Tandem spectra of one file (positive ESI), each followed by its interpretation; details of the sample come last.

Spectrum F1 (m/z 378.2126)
strong (>30%): 101.0597 [C5H9O2+] 111.0441 [C6H7O2+] 129.0546 147.0652 [C6H11O4+] 215.1280 [C11H19O4+]
medium (5-30%): 83.0493 [C5H7O+] 143.0703 [C7H11O3+] 161.0810 [C7H13O4+] 197.1171 [C11H17O3+] 201.1120 [C10H17O4+] 343.1802
weak (<5%): 93.0700 111.0805 115.0754 161.1174 [C8H17O3+] 183.1019 315.1591 325.1693 361.1666
Assignment: C17H32NO8+; most likely C17H28O8 as [M+NH4]+. No structure assigned. Class: Carboxylic acids and derivatives. Confidence 0.95. Observed at 7.3 min.
Structure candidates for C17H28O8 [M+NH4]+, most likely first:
- CC(C)(COC(=O)CCCCC(=O)O)COC(=O)CCCCC(=O)O 30%
- 6-[5-(5-carboxypentanoyloxy)pentoxy]-6-oxohexanoic acid, O=C(O)CCCCC(=O)OCCCCCOC(=O)CCCCC(=O)O 10%
- 6-[3-(5-carboxypentanoyloxy)pentoxy]-6-oxohexanoic acid, CCC(CCOC(=O)CCCCC(=O)O)OC(=O)CCCCC(=O)O 7%
- 6-[4-(5-carboxypentanoyloxy)pentoxy]-6-oxohexanoic acid, CC(CCCOC(=O)CCCCC(=O)O)OC(=O)CCCCC(=O)O 4%
- something else 49%

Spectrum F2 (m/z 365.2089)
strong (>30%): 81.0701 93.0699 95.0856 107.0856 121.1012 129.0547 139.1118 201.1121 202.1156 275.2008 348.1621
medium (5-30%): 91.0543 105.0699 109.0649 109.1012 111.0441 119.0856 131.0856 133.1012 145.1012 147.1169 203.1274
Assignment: Low-mass fragments fit 147.1169 C11H15+, 145.1012 C11H13+, 139.1118 C9H15O+, 133.1012 C10H13+, 131.0856 C10H11+, 121.1012 C9H13+, 119.0856 C9H11+, 111.0441 C6H7O2+, 109.1012 C8H13+, 109.0649 C7H9O+, 107.0856 C8H11+, 105.0699 C8H9+, 95.0856 C7H11+, 93.0699 C7H9+, 91.0543 C7H7+, 81.0701 C6H9+. Often a marker: 91.0543 (benzyl or tropylium); isomers are possible. Observed at 7.7 min.

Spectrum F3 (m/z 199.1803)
strong (>30%): 100.0757 [C5H10NO+ loss of C6H13N] 199.1805 [C11H23N2O+ precursor]
medium (5-30%): 83.0856 [C6H11+] 117.1023 [C5H13N2O+ loss of C6H10]
Assignment: C11H23N2O+; most likely C11H22N2O as [M+H]+. No structure assigned. Confidence 0.90. Observed at 7.6 min.

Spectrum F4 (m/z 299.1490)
strong (>30%): 99.0441 [C5H7O2+] 179.1067 [C11H15O2+]
medium (5-30%): 93.0699 [C7H9+] 101.0597 [C5H9O2+] 111.0441 [C6H7O2+] 119.0856 [C9H11+] 129.0546 139.0754 [C8H11O2+] 161.0962 [C11H13O+] 171.1017 [C9H15O3+] 177.1274 [C12H17O+] 195.1380 [C12H19O2+] 217.1589 223.1327 [C13H19O3+ loss of C2H4O3] 225.1121 [C12H17O4+ loss of C3H6O2] 235.1693 241.1434 [C13H21O4+ loss of C2H2O2] 245.1537 263.1643 281.1754 282.2065
weak (<5%): 147.0653 [C6H11O4+]
Assignment: Ion formula probably C15H23O6+. Confidence 0.84. Observed at 6.5 min.

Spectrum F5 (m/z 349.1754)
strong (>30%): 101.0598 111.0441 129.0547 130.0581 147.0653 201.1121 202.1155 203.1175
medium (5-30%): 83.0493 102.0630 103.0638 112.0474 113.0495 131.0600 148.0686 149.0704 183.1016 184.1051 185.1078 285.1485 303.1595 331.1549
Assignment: Ranked ion formulas (unconfirmed): C18H25N2O5+ (56% of fragment height). Neutral losses: C6H10O4 to 203.1175. Low-mass fragments fit 147.0653 C6H11O4+, 111.0441 C6H7O2+, 101.0598 C5H9O2+, 83.0493 C5H7O+. Observed at 6.7 min.

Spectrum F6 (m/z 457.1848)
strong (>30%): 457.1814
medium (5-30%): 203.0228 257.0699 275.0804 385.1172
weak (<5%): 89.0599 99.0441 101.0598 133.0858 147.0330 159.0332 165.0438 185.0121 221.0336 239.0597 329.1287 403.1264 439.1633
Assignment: Low-mass fragments fit 101.0598 C5H9O2+, 99.0441 C5H7O2+, 89.0599 C4H9O2+. Observed at 7.5 min.

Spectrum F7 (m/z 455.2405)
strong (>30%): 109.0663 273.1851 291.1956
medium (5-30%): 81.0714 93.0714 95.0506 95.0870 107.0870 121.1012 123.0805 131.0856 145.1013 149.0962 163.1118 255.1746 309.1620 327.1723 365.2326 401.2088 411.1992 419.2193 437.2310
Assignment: Neutral losses: H2O to 437.2310, 2 H2O to 419.2193, 3 H2O to 401.2088. Low-mass fragments fit 163.1118 C11H15O+, 149.0962 C10H13O+, 145.1013 C11H13+, 131.0856 C10H11+, 123.0805 C8H11O+, 121.1012 C9H13+. Observed at 6.8 min.

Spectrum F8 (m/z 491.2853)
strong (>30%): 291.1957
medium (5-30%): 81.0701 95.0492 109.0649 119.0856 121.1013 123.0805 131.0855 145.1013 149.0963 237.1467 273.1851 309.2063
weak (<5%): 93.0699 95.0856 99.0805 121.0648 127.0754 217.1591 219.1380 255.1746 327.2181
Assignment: Low-mass fragments fit 149.0963 C10H13O+, 145.1013 C11H13+, 131.0855 C10H11+, 123.0805 C8H11O+, 121.1013 C9H13+, 119.0856 C9H11+, 109.0649 C7H9O+, 95.0492 C6H7O+, 81.0701 C6H9+. Observed at 6.5 min.

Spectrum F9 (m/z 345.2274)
strong (>30%): 109.0649 [C7H9O+] 291.1956 [C18H27O3+ loss of 3 H2O]
medium (5-30%): 81.0701 [C6H9+] 93.0699 [C7H9+] 95.0492 [C6H7O+] 95.0855 [C7H11+] 99.0805 [C6H11O+] 107.0856 [C8H11+] 111.0441 [C6H7O2+] 119.0856 [C9H11+] 121.1012 [C9H13+] 123.0805 [C8H11O+] 125.0962 [C8H13O+] 131.0856 [C10H11+] 145.1012 [C11H13+] 149.0962 [C10H13O+] 155.0704 [C8H11O3+] 173.0814 [C8H13O4+] 217.1589 [C15H21O+] 219.1380 237.1473 273.1850 [C18H25O2+ loss of H8O4]
Assignment: [M+H]+ of C18H32O6; a weak lead is delta14-9-PhytoF, CCC(O)C=CC(O)C1CC(O)C(CCCCCCCC(=O)O)O1 or something close to it. Confidence 0.51. Observed at 6.9 min.
Structure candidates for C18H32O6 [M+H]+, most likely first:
- delta14-9-PhytoF, CCC(O)C=CC(O)C1CC(O)C(CCCCCCCC(=O)O)O1 8%
- FA 18:2+4O, CCC(O)C1CC(O)C(C=CC(O)CCCCCCCC(=O)O)O1 5%
- delta14-10-PhytoF, CCC(O)C=CC1OC(C(O)CCCCCCCC(=O)O)CC1O 4%
- something else 83%

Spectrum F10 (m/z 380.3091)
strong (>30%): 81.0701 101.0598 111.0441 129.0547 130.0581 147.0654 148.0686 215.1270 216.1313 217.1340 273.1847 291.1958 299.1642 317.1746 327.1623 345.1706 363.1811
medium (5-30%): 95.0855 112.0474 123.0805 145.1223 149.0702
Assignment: Low-mass fragments fit 147.0654 C6H11O4+, 145.1223 C8H17O2+, 123.0805 C8H11O+, 111.0441 C6H7O2+, 101.0598 C5H9O2+, 95.0855 C7H11+, 81.0701 C6H9+. Observed at 7.3 min.

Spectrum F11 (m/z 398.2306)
strong (>30%): 291.1956
medium (5-30%): 81.0701 [C6H9+] 93.0699 [C7H9+] 95.0492 [C6H7O+] 105.0699 [C8H9+] 107.0856 [C8H11+] 109.0648 [C7H9O+] 119.0856 [C9H11+] 121.1012 [C9H13+] 123.0804 [C8H11O+] 125.0961 [C8H13O+] 127.0754 [C7H11O2+] 131.0856 [C10H11+] 145.1012 [C11H13+] 149.0962 [C10H13O+] 159.1170 [C12H15+] 163.1118 [C11H15O+] 255.1746 273.1850 309.1620 [C18H26ClO2+ loss of H11NO4] 327.1724 [C18H28ClO3+ loss of H9NO3] 345.1798
Assignment: Ion formula probably C18H37ClNO6+. Confidence 0.53. Observed at 6.5 min.

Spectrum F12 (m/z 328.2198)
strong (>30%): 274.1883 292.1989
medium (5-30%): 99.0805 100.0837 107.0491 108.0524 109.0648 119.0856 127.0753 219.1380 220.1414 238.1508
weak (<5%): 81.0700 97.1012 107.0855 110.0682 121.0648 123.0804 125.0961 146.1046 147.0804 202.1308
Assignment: Ion formula probably C18H31O5+. The selected precursor is its M+1 isotope peak. Observed at 6.7 min.

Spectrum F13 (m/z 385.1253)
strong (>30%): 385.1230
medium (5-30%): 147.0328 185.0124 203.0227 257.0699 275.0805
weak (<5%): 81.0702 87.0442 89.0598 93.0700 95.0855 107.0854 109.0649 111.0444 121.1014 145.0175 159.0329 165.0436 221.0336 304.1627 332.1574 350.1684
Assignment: Low-mass fragments fit 107.0854 C8H11+, 95.0855 C7H11+, 93.0700 C7H9+, 87.0442 C4H7O2+, 81.0702 C6H9+. Observed at 6.7 min.

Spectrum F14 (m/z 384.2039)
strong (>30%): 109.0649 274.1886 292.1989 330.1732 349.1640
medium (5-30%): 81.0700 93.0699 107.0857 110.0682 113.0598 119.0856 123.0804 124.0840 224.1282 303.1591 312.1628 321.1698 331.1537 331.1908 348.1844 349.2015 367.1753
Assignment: Neutral losses: 3 H2O to 330.1732. Low-mass fragments fit 123.0804 C8H11O+, 119.0856 C9H11+, 113.0598 C6H9O2+, 109.0649 C7H9O+, 107.0857 C8H11+, 93.0699 C7H9+, 81.0700 C6H9+. Observed at 7.3 min.

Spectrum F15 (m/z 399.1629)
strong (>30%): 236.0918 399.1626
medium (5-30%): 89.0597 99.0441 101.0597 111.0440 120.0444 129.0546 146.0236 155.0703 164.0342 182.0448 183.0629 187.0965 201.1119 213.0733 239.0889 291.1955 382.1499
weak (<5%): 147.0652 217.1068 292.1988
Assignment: C17H28NaO9+; most likely C17H28O9 as [M+Na]+. No structure assigned. Some main peaks are unassigned, so the spectrum may be mixed. Observed at 7.0 min.

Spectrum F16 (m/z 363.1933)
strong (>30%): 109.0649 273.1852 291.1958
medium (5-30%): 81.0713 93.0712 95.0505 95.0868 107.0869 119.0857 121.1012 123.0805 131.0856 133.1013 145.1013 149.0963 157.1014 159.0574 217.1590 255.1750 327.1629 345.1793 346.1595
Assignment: Ranked ion formulas (unconfirmed): C19H32KO4+ (69% of fragment height). Low-mass fragments fit 157.1014 C12H13+, 149.0963 C10H13O+, 145.1013 C11H13+, 133.1013 C10H13+, 131.0856 C10H11+, 123.0805 C8H11O+, 121.1012 C9H13+, 119.0857 C9H11+, 109.0649 C7H9O+. Observed at 6.9 min.

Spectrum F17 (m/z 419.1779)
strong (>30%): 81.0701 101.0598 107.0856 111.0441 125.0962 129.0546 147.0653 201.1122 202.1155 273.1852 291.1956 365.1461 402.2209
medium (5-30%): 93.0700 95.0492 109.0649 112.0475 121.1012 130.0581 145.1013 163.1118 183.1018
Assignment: Neutral losses: 3 H2O to 365.1461. Low-mass fragments fit 163.1118 C11H15O+, 147.0653 C6H11O4+, 145.1013 C11H13+, 125.0962 C8H13O+, 121.1012 C9H13+, 111.0441 C6H7O2+, 109.0649 C7H9O+, 107.0856 C8H11+, 101.0598 C5H9O2+, 95.0492 C6H7O+, 93.0700 C7H9+, 81.0701 C6H9+. Observed at 7.3 min.

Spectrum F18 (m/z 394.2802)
strong (>30%): 291.1957 [C18H27O3+]
medium (5-30%): 81.0701 [C6H9+] 93.0700 [C7H9+] 101.0598 [C5H9O2+] 107.0856 [C8H11+] 109.0649 [C7H9O+] 111.0441 [C6H7O2+] 123.0805 [C8H11O+] 125.0962 [C8H13O+] 127.0755 [C7H11O2+] 131.0856 [C10H11+] 141.0911 [C8H13O2+] 145.1012 [C11H13+] 149.0963 [C10H13O+] 159.1169 [C12H15+] 203.1272 [C10H19O4+] 217.1596 273.1854 305.2114 [C19H29O3+ loss of H11NO4] 323.2222 [C19H31O4+ loss of H9NO3] 359.1487 377.1591
Assignment: Ion formula probably C19H40NO7+. Another ion of the same compound would help confirm this. Confidence 0.60. Observed at 6.8 min.

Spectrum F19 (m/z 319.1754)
strong (>30%): 101.0598 [C5H9O2+]
medium (5-30%): 111.0441 [C6H7O2+] 129.0547 147.0653 [C6H11O4+]
weak (<5%): 83.0493 87.0442 107.0857 145.1012 157.1013 159.1170 171.1170 173.0809 255.1382 273.1484 301.1437 301.1798
Assignment: C15H27O7+; most likely C15H26O7 as [M+H]+. No structure assigned. Confidence 0.88. Observed at 7.0 min.
Structure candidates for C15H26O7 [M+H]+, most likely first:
- 5-[6-(4-hydroxybutoxy)-6-oxohexanoyl]oxypentanoic acid, O=C(O)CCCCOC(=O)CCCCC(=O)OCCCCO 14%
- something else 86%

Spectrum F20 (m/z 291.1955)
strong (>30%): 101.0598 [C5H9O2+] 111.0441 [C6H7O2+] 127.1118 [C8H15O+] 128.1152 129.0547 147.0652 291.1957 [C18H27O3+ precursor]
medium (5-30%): 81.0701 [C6H9+] 83.0493 [C5H7O+] 93.0700 [C7H9+] 105.0699 [C8H9+] 107.0856 [C8H11+] 109.0649 [C7H9O+] 119.0856 [C9H11+] 131.0855 [C10H11+] 135.0805 [C9H11O+] 145.1013 [C11H13+] 149.0962 [C10H13O+] 159.1170 [C12H15+] 201.1121 217.1590 [C15H21O+ loss of C3H6O2] 273.1851 [C18H25O2+ loss of H2O]
Assignment: Composition C18H27O3+; not identified further. Confidence 0.99. Observed at 7.2 min.

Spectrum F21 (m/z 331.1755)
strong (>30%): 101.0598 [C5H9O2+] 111.0441 [C6H7O2+] 113.0962 [C7H13O+] 129.0547 201.1122 [C10H17O4+]
medium (5-30%): 81.0701 [C6H9+] 83.0493 [C5H7O+] 93.0699 [C7H9+] 95.0856 [C7H11+] 99.0441 [C5H7O2+] 105.0700 [C8H9+] 107.0857 [C8H11+] 119.0856 [C9H11+] 121.1013 [C9H13+] 131.0705 [C6H11O3+] 133.1012 [C10H13+] 147.0653 [C6H11O4+] 163.0754 [C10H11O2+] 171.1017 [C9H15O3+] 183.1020 [C10H15O3+] 275.2012 313.1789
Assignment: Ion formula probably C16H27O7+. Confidence 0.72. Observed at 7.7 min.

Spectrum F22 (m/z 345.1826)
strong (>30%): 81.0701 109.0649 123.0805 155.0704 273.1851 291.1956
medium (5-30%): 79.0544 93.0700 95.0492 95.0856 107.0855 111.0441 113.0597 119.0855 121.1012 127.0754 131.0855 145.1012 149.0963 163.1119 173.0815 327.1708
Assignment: Low-mass fragments fit 163.1119 C11H15O+, 155.0704 C8H11O3+, 149.0963 C10H13O+, 145.1012 C11H13+, 131.0855 C10H11+, 127.0754 C7H11O2+, 123.0805 C8H11O+, 121.1012 C9H13+, 119.0855 C9H11+, 113.0597 C6H9O2+, 111.0441 C6H7O2+, 109.0649 C7H9O+, 107.0855 C8H11+, 95.0856 C7H11+, 95.0492 C6H7O+, 93.0700 C7H9+, 81.0701 C6H9+, 79.0544 C6H7+. Observed at 6.8 min.

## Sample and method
Source given for the study: environmental samples
Mass spectrometer: Q Exactive
Study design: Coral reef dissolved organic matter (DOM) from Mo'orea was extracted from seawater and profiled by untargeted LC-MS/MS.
Method: Q Exactive LC-MS/MS, PPL extract
Material: seawater DOM (PPL extract)
Setting: coral reef, Mo'orea
Project: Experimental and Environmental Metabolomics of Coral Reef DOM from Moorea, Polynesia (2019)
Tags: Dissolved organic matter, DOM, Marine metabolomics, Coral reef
